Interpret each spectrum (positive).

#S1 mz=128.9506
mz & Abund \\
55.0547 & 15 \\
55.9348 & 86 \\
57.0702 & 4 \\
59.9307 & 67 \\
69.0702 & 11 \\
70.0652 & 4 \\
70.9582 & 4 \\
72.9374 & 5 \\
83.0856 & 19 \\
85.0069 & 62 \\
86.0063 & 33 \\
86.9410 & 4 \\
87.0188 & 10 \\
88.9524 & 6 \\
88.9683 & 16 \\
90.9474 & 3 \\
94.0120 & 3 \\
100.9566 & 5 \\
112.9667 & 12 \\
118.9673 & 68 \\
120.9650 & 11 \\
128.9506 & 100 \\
Reads as inorganic or metal-containing ion. Retention time: 464 s.

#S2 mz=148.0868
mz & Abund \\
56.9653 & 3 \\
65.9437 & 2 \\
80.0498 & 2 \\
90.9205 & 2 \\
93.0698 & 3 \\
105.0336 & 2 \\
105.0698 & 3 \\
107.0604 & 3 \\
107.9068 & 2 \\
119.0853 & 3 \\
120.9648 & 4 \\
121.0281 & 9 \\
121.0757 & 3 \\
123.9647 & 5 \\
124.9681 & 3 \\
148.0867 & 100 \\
Best ion formula, uncertain: C8H10N3+. Retention time: 454 s.

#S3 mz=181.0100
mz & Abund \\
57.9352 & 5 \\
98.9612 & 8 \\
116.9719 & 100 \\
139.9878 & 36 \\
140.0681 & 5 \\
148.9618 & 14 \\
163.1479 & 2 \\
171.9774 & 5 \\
Reads as inorganic or metal-containing ion. Retention time: 461 s.

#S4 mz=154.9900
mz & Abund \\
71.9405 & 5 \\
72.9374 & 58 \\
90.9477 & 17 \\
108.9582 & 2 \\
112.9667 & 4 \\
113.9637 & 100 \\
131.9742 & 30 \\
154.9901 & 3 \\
Reads as inorganic or metal-containing ion. Retention time: 446 s.

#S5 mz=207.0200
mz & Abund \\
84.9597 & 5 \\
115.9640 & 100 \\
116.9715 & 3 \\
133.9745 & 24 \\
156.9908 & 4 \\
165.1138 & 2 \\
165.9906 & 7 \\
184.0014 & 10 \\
Reads as inorganic or metal-containing ion. This scan alone may not settle the call. Retention time: 448 s.

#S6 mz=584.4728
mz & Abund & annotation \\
87.0440 & 4 &  \\
89.0597 & 100 & C4H9O2+ \\
133.0858 & 63 & C6H13O3+ \\
177.1120 & 19 & C8H17O4+ \\
221.1380 & 3 &  \\
327.2002 & 2 &  \\
371.2275 & 17 & C16H35O9+ \\
Tentatively CCCCCCCCCCCCCCOCCOCCOCCOCCOCCOCCOCCOCCO or a related isomer (C30H62O9, [M+NH4]+). Retention time: 462 s.
Ranked candidates for C30H62O9 [M+NH4]+: CCCCCCCCCCCCCCOCCOCCOCCOCCOCCOCCOCCOCCO: 0.60; not listed: 0.40

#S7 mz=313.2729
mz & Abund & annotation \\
55.0547 & 8 & C4H7+ \\
57.0340 & 16 & C3H5O+ \\
57.0703 & 75 & C4H9+ \\
67.0545 & 12 & C5H7+ \\
69.0701 & 10 & C5H9+ \\
71.0858 & 63 & C5H11+ \\
81.0700 & 22 & C6H9+ \\
83.0855 & 18 & C6H11+ \\
85.1013 & 35 & C6H13+ \\
95.0854 & 34 & C7H11+ \\
97.1011 & 9 & C7H13+ \\
109.1011 & 19 & C8H13+ \\
123.1167 & 8 & C9H15+ \\
132.9953 & 11 &  \\
172.9904 & 10 &  \\
176.9853 & 14 &  \\
187.0065 & 17 &  \\
191.0009 & 29 &  \\
201.0212 & 9 &  \\
205.0169 & 14 &  \\
257.2476 & 7 & C16H33O2+ (C3H4O lost) \\
313.2733 & 100 & precursor \\
Probably MG 16:0, C19H38O4, as [M+H-H2O]+. Retention time: 456 s.

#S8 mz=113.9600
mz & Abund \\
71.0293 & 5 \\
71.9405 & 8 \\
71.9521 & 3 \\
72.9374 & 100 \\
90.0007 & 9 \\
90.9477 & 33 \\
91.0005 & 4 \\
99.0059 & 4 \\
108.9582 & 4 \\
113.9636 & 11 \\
Reads as inorganic or metal-containing ion. Retention time: 450 s.

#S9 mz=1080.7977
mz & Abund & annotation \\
57.0339 & 13 & C3H5O+ \\
59.0496 & 100 & C3H7O+ \\
87.0439 & 4 & C4H7O2+ \\
99.0802 & 4 &  \\
115.0752 & 9 & C6H11O2+ \\
117.0909 & 29 & C6H13O2+ \\
175.1327 & 9 & C9H19O3+ \\
181.0742 & 2 &  \\
342.9062 & 2 &  \\
656.6614 & 2 &  \\
[M+NH4]+ of C54H110O19; best candidate, uncertain: CC(O)COC(C)COC(C)COC(C)COC(C)COC(C)COC(C)COC(C)COC(C)COC(C)COC(C)COC(C)COC(C)COC(C)COC(C)COC(C)COC(C)COC(C)CO. Class: Organooxygen compounds. Retention time: 456 s.
Ranked candidates for C54H110O19 [M+NH4]+: CC(O)COC(C)COC(C)COC(C)COC(C)COC(C)COC(C)COC(C)COC(C)COC(C)COC(C)COC(C)COC(C)COC(C)COC(C)COC(C)COC(C)COC(C)CO: 0.56; not listed: 0.44

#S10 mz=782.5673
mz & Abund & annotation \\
57.9709 & 5 &  \\
69.0701 & 5 & C5H9+ \\
81.0700 & 6 & C6H9+ \\
83.0855 & 7 & C6H11+ \\
86.0964 & 63 & C5H12N+ \\
92.8590 & 5 &  \\
109.1010 & 6 & C8H13+ \\
116.9375 & 7 &  \\
146.9817 & 100 & C2H5NaO4P+ \\
184.0730 & 86 &  \\
744.0377 & 6 &  \\
Ion C42H82NNaO8P+, likely [M+Na]+ of C42H82NO8P; structure open. Retention time: 458 s.

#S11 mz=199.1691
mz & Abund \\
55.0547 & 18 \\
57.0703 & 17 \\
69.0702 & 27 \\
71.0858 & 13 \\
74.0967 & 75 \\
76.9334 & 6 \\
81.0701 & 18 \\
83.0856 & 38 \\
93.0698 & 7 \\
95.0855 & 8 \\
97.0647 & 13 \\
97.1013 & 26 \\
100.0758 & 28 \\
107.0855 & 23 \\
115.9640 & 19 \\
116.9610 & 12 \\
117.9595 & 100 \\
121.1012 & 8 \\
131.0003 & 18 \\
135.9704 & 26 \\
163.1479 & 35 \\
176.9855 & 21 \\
The ion is C12H23O2+. Much of the strong signal is not assigned to this ion. Retention time: 459 s.

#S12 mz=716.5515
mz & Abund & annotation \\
87.0440 & 9 & C4H7O2+ \\
89.0597 & 100 & C4H9O2+ \\
131.0705 & 3 &  \\
133.0858 & 64 & C6H13O3+ \\
177.1121 & 16 & C8H17O4+ \\
Ion C36H78NO12+, likely [M+NH4]+ of C36H74O12; structure open. Retention time: 458 s.
Ranked candidates for C36H74O12 [M+NH4]+: CCCCCCCCCCCCCCOCCOCCOCCOCCOCCOCCOCCOCCOCCOCCOCCO: 0.46; not listed: 0.54

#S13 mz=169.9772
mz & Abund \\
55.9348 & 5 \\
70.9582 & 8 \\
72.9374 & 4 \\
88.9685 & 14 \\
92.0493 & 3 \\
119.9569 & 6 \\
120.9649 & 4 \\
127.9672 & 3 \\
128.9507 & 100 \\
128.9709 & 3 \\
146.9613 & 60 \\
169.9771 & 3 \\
Reads as inorganic or metal-containing ion. Retention time: 447 s.

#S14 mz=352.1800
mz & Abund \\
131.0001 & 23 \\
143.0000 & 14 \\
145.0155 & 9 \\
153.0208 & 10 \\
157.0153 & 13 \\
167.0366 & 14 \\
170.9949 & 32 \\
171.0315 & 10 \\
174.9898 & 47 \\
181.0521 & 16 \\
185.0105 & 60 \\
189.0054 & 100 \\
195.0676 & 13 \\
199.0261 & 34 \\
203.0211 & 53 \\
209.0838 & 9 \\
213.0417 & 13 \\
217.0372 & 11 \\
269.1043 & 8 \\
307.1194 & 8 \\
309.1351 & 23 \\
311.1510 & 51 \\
Reads as metal adduct ion. Retention time: 458 s.

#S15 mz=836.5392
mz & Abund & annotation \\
57.0703 & 10 & C4H9+ \\
59.0027 & 4 &  \\
67.0545 & 6 & C5H7+ \\
71.0858 & 6 & C5H11+ \\
81.0698 & 8 & C6H9+ \\
86.0964 & 25 & C5H12N+ \\
91.0544 & 5 & C7H7+ \\
93.1174 & 5 &  \\
105.0700 & 7 & C8H9+ \\
115.9257 & 4 &  \\
184.0733 & 100 & C5H15NO4P+ \\
185.0768 & 19 &  \\
230.2358 & 4 &  \\
400.8048 & 5 &  \\
651.5422 & 7 &  \\
Best ion formula, uncertain: C46H79NO10P+. This scan alone may not settle the call. Retention time: 463 s.

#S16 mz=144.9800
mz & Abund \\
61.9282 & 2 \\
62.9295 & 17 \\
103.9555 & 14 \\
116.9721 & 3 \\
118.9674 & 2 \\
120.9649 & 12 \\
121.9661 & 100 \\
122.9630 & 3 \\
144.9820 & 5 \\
Reads as inorganic or metal-containing ion. Retention time: 457 s.

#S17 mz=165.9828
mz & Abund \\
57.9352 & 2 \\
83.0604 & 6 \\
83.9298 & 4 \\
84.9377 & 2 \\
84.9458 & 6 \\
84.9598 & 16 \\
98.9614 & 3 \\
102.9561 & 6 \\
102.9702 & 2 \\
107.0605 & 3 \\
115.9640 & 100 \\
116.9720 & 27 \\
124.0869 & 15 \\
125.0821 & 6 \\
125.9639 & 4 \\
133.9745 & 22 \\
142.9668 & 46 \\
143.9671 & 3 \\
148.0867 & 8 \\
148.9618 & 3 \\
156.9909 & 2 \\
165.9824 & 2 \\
Reads as inorganic or metal-containing ion. Retention time: 463 s.

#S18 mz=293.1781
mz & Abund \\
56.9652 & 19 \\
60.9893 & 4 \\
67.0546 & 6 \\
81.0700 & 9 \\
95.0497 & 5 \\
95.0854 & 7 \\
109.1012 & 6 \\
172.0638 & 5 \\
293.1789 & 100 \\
Reads as inorganic or metal-containing ion. This scan alone may not settle the call. Retention time: 461 s.

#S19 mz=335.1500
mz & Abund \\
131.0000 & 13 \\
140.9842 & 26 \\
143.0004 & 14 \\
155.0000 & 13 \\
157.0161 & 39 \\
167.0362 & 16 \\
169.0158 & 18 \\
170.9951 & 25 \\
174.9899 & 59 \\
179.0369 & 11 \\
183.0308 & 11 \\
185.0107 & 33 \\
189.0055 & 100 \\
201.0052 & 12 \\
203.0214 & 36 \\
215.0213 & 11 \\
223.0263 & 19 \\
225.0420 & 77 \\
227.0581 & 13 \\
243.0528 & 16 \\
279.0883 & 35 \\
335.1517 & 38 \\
Likely nickel adduct ion: NiC16H27N3O+. Retention time: 448 s.

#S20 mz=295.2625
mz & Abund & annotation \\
55.0548 & 15 & C4H7+ \\
57.0704 & 13 & C4H9+ \\
67.0546 & 29 & C5H7+ \\
69.0702 & 43 & C5H9+ \\
81.0700 & 58 & C6H9+ \\
83.0857 & 44 & C6H11+ \\
93.0698 & 27 & C7H9+ \\
95.0855 & 55 & C7H11+ \\
97.1012 & 35 & C7H13+ \\
105.0699 & 15 & C8H9+ \\
109.1012 & 39 & C8H13+ \\
111.1170 & 14 & C8H15+ \\
119.0855 & 40 & C9H11+ \\
123.1170 & 28 & C9H15+ \\
133.1015 & 26 & C10H13+ \\
147.1167 & 25 & C11H15+ \\
149.1321 & 16 & C11H17+ \\
161.1329 & 25 & C12H17+ \\
175.1479 & 12 &  \\
218.8688 & 15 &  \\
245.2265 & 100 & C18H29+ (CH6O2 lost) \\
263.2368 & 54 & C18H31O+ (CH4O lost) \\
A weak lead: FA 18:1;O methyl ester, C19H36O3, [M+H-H2O]+. Retention time: 451 s.

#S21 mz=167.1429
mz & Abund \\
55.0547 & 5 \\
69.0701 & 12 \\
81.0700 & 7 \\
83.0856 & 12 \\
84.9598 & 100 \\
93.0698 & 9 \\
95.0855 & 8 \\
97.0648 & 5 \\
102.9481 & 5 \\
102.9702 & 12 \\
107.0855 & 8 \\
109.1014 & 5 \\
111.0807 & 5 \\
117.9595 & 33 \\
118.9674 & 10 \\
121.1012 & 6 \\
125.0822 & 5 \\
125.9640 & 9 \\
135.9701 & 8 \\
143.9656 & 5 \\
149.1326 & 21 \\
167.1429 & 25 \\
The ion is C11H19O+. Much of the strong signal is not assigned to this ion. Retention time: 459 s.

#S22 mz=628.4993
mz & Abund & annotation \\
87.0440 & 5 & C4H7O2+ \\
89.0597 & 100 & C4H9O2+ \\
133.0858 & 65 & C6H13O3+ \\
177.1121 & 16 & C8H17O4+ \\
221.1382 & 2 &  \\
371.2280 & 2 &  \\
415.2537 & 11 & C18H39O10+ \\
Tentatively CCCCCCCCCCCCCCOCCOCCOCCOCCOCCOCCOCCOCCOCCO or a related isomer (C32H66O10, [M+NH4]+). Retention time: 461 s.
Ranked candidates for C32H66O10 [M+NH4]+: CCCCCCCCCCCCCCOCCOCCOCCOCCOCCOCCOCCOCCOCCO: 0.66; not listed: 0.34

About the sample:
Organism or sample type: Mus musculus
MS platform: Q Exactive
Preparation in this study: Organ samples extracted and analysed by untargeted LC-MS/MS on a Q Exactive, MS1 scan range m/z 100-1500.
Sex: female
Material: trachea
Title: ABX 3D Mouse Plates 22-28
Accession: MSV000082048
